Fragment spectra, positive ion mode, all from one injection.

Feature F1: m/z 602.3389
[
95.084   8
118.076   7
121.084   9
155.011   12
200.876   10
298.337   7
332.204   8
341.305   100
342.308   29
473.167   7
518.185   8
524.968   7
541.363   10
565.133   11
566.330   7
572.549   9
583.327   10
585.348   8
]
Tentatively the lipid LPI 18:0 (C27H53O12P, [M+H]+). What was isolated is the M+1 isotope of that ion. RT 5.6 min.

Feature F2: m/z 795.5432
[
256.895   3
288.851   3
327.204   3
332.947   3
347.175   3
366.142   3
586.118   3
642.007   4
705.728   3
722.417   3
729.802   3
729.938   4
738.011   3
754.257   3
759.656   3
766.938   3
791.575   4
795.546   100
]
Tentative composition C39H80NaO14+. This ion alone may not settle the call. RT 5.7 min.

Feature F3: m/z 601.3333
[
95.082   8
97.102   9 C7H13+
154.959   8
155.001   8
190.007   8
220.032   9
335.081   13
341.231   8 C19H33O5+
341.262   8
341.307   100 C21H41O3+
342.314   10
356.224   10
421.284   12 C25H42O3P+ (loss of C2H12O9)
548.464   10
566.328   8
583.324   26 C27H52O11P+ (loss of H2O)
599.180   8
601.337   11 C27H54O12P+ (precursor)
]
Tentatively the lipid LPI 18:0 (C27H53O12P, [M+H]+). RT 5.7 min.

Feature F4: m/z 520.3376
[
82.952   4
86.094   4
104.104   10
154.948   4
156.999   4
167.069   4
174.987   4
184.073   81 C5H15NO4P+
258.115   4
345.075   4
380.847   6
391.125   4
477.205   8
481.934   4
502.334   9 C26H49NO6P+ (loss of H2O)
509.036   4
518.301   4
520.337   100 C26H51NO7P+ (precursor)
]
Tentatively the lipid LPC 18:2 (C26H50NO7P, [M+H]+). RT 5.8 min.

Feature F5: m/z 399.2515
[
85.028   17 C4H5O2+
101.096   23 C6H13O+
115.961   12
119.085   10 C9H11+
137.009   8
199.074   69 C6H16O5P+
200.077   22
271.934   8
299.163   100 C12H28O6P+ (loss of C6H12O)
300.163   14
326.989   9
338.214   9
351.145   8
356.185   11
356.982   8
366.991   21
377.000   16
399.250   54 C18H40O7P+ (precursor)
]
Tentatively Tri(butoxyethyl)phosphate, CCCCOCCOP(=O)(OCCOCCCC)OCCOCCCC or a related isomer (C18H39O7P, [M+H]+). Likely class: Organic phosphoric acids and derivatives. RT 5.9 min.
Ranked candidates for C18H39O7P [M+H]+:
Tri(butoxyethyl)phosphate, CCCCOC(C)OP(=O)(OC(C)OCCCC)OC(C)OCCCC, p=0.43
tris[1-(2-methylpropoxy)ethyl] phosphate, CC(C)COC(C)OP(=O)(OC(C)OCC(C)C)OC(C)OCC(C)C, p=0.04
none of these, p=0.53

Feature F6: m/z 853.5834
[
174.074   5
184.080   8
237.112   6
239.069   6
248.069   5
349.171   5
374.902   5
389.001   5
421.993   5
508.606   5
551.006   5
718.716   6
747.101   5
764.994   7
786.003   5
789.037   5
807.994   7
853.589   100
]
The ion is C42H86NaO15+. This ion alone may not settle the call. RT 6.0 min.

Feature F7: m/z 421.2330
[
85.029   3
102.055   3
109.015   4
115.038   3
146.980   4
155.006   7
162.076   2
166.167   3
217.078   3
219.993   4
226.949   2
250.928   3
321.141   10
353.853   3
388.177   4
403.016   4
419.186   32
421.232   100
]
Tentative composition C18H39NaO7P+. RT 6.0 min.

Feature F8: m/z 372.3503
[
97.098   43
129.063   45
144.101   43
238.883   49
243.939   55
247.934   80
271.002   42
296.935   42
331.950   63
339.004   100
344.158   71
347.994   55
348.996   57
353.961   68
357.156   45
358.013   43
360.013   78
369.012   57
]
Tentative composition C22H46NO3+. A better scan would help confirm this. Much of the strong signal is not assigned to this ion. RT 6.1 min.

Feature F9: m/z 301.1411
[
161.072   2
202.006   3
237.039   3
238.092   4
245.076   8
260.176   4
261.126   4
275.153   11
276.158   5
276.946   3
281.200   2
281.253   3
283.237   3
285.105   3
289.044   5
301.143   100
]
Tentative composition C16H22NaO4+. A better scan would help confirm this. RT 6.1 min.

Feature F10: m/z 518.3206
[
104.107   34 C5H14NO+
146.984   26 C4H4O4P+
184.073   8
201.187   6
239.133   11
257.143   31
275.155   65
293.163   26
329.255   8
338.259   34
439.311   14
457.318   34
459.249   69 C21H41NaO7P+ (loss of C3H9N)
460.248   17
475.331   13
515.321   10
516.315   11
518.323   100 C24H50NNaO7P+ (precursor)
]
Tentatively the lipid PC O-16:0 (C24H50NO7P, [M+Na]+). RT 6.1 min.

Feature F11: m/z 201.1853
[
75.045   3 C3H7O2+ (loss of C9H18)
81.069   3 C6H9+ (loss of C6H16O2)
83.047   5
83.087   7 C6H11+ (loss of C6H14O2)
85.098   5
89.059   31
95.084   6 C7H11+ (loss of C5H14O2)
101.059   4 C5H9O2+ (loss of C7H16)
103.075   29 C5H11O2+ (loss of C7H14)
107.073   3
117.091   8 C6H13O2+ (loss of C6H12)
121.079   3
121.103   2
131.108   8 C7H15O2+ (loss of C5H10)
177.964   3
181.166   3
183.174   4 C12H23O+ (loss of H2O)
201.186   100 C12H25O2+ (precursor)
]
Ion C12H25O2+, likely [M+H]+ of C12H24O2; structure open. Likely class: Fatty Acyls. RT 6.1 min.
Ranked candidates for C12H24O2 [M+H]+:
Dodecanoic acid, CCCCCCCCCCCC(=O)O, p=0.30
none of these, p=0.70

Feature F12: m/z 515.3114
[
86.096   28 C5H12N+
104.108   66 C5H14NO+
138.054   6 C7H8NO2+
146.981   13
154.941   7
162.954   11
184.072   11
273.199   6
296.054   6
313.275   20 C19H37O3+
336.657   7
354.662   6
456.239   6 C26H34NO6+ (loss of C3H9N)
459.249   100 C25H35N2O6+ (loss of C4H8)
460.250   13
479.332   7
510.864   6
515.315   48 C29H43N2O6+ (precursor)
]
Tentative composition C29H43N2O6+. RT 6.2 min.

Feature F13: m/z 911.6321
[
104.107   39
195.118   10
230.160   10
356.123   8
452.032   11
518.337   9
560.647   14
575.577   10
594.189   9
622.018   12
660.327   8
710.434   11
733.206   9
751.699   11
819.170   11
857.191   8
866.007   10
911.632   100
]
The ion is C45H92NaO16+. This ion alone may not settle the call. RT 6.2 min.

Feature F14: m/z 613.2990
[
135.003   9 C2H3N2O5+
170.906   10
238.106   10
284.153   9
288.146   10 C13H22NO6+
299.140   18 C17H19N2O3+
299.170   17 C13H23N4O4+
312.152   10
327.170   100 C19H23N2O3+
328.169   26 C23H22NO+
353.281   10
372.995   13
464.985   9
477.163   10
507.027   13
511.827   9
566.848   12
611.287   11
]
Tentative composition C35H41N4O6+. Likely class: Tetrapyrroles and derivatives. A better scan would help confirm this. RT 6.5 min.
Ranked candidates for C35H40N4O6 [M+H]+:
C=CC1=C(C)C(=C(C)c2[nH]c(C(C)c3[nH]c(C=C4NC(=O)C(C)=C4C=C)c(C)c3CCC(=O)O)c(CCC(=O)O)c2C)NC1=O, p=0.11
none of these, p=0.89

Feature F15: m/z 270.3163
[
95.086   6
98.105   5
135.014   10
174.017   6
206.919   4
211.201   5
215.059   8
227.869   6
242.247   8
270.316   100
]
Tentative composition C18H40N+. RT 6.5 min.

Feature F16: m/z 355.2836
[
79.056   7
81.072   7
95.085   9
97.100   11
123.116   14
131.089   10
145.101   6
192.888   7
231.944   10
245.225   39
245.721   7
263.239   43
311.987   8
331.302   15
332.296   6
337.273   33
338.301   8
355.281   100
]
Mass differences fit H2O to 337.273. Small ions: 145.101 C11H13+, 97.100 C7H13+. No formula scored well. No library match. RT 6.7 min.

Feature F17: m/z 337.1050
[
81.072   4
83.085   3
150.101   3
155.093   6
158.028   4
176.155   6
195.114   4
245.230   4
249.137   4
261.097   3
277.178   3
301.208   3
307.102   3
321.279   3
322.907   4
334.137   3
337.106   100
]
The ion is C18H18NaO5+. This ion alone may not settle the call. RT 6.7 min.

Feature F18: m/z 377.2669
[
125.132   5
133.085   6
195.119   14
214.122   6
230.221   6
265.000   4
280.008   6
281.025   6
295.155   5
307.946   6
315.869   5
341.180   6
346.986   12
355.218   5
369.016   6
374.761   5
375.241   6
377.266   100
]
Tentative composition C21H38NaO4+. A better scan would help confirm this. RT 6.7 min.

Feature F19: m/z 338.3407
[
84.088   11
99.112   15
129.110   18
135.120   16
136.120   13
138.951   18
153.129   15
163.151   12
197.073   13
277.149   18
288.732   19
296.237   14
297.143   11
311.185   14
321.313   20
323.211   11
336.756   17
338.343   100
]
Tentative composition C22H44NO+. A better scan would help confirm this. RT 7.0 min.

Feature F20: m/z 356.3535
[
83.089   13
90.980   13
123.117   18 C9H15+
137.133   7 C10H17+
142.107   7
144.992   7
168.036   8
169.026   7
264.160   11
282.903   10
295.276   8
312.083   8
321.994   9
331.302   34
338.341   100 C22H44NO+ (loss of H2O)
339.278   9
339.355   8
354.322   13
]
Ion C22H46NO2+, likely [M+H]+ of C22H45NO2; structure open. RT 7.0 min.

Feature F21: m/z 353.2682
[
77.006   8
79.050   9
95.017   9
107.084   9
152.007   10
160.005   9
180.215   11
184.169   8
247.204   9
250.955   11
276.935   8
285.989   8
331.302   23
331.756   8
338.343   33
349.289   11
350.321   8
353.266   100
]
Tentative composition C21H37O4+. A better scan would help confirm this. RT 7.0 min.

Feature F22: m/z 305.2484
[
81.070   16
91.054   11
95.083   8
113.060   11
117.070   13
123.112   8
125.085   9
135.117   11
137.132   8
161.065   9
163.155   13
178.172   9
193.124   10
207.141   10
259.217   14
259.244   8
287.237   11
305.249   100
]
The ion is C20H33O2+. RT 7.1 min.

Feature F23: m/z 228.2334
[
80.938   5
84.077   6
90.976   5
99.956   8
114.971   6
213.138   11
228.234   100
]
Tentative composition C14H30NO+. A better scan would help confirm this. RT 7.1 min.

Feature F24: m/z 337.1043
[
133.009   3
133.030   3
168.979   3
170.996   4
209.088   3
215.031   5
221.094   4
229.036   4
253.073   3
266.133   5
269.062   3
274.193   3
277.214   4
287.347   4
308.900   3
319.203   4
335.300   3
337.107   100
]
Tentative composition C18H18NaO5+. A better scan would help confirm this. RT 7.1 min.

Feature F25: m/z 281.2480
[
81.069   21 C6H9+
83.085   68 C6H11+ (loss of C12H22O2)
95.086   29 C7H11+ (loss of C11H22O2)
97.065   23 C6H9O+ (loss of C12H24O)
97.101   72 C7H13+ (loss of C11H20O2)
109.102   33 C8H13+ (loss of C10H20O2)
111.117   70 C8H15+ (loss of C10H18O2)
121.101   37 C9H13+ (loss of C9H20O2)
123.117   25 C9H15+ (loss of C9H18O2)
125.133   29 C9H17+ (loss of C9H16O2)
147.116   35 C11H15+ (loss of C7H18O2)
151.114   21
163.148   21 C12H19+ (loss of C6H14O2)
165.126   28 C11H17O+ (loss of C7H16O)
179.145   31
211.173   21
245.227   80 C18H29+ (loss of 2 H2O)
263.235   100
]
Ion C18H33O2+, likely [M+H]+ of C18H32O2; structure open. Likely class: Fatty Acyls. RT 7.2 min.

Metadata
Organism or sample type: Homo sapiens
Mass spectrometer: impact
Sample: extract: ethanol-water (9:1); clinical group: healthy; time: day 6; material: feces; method: C18 reverse phase, ESI positive, Maxis Impact HD
Project: Malawi Legume Study
